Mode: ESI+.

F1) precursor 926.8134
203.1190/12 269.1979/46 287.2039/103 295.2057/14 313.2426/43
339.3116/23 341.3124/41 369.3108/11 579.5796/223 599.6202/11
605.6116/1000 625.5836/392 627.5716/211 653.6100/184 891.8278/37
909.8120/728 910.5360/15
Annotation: Composition C59H108NO6+; not identified further. A better scan would help confirm this. It comes off at 71.3 min.

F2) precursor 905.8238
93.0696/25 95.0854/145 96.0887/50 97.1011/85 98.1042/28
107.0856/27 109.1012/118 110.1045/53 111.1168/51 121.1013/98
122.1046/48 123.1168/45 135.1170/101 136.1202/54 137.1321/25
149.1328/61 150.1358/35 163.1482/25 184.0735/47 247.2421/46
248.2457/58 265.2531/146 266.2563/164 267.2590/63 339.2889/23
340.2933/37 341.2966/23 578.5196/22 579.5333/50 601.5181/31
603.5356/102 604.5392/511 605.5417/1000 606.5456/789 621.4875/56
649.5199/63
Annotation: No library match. Formula: undetermined. Low-mass fragments fit 149.1328 C11H17+, 135.1170 C10H15+, 121.1013 C9H13+, 111.1168 C8H15+, 109.1012 C8H13+, 97.1011 C7H13+, 95.0854 C7H11+. It comes off at 71.4 min.

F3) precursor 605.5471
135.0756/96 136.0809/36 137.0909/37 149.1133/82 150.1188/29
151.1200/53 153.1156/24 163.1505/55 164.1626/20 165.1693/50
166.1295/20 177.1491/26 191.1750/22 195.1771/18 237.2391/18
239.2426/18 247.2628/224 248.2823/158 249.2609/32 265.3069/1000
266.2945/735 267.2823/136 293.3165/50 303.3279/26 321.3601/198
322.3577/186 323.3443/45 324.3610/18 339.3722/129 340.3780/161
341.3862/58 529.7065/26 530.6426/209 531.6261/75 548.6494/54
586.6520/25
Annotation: Best ion formula, uncertain: C39H73O4+. A better scan would help confirm this. It comes off at 71.3 min.

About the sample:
Organism: Homo sapiens
Mass spectrometer: LTQ Orbitrap Velos
Sample metadata: treatment: MERS-CoV delta16 mutant infection; time: 12 hours; method: lipidomics, positive mode; material: Calu-3 2B4 cells
Dataset: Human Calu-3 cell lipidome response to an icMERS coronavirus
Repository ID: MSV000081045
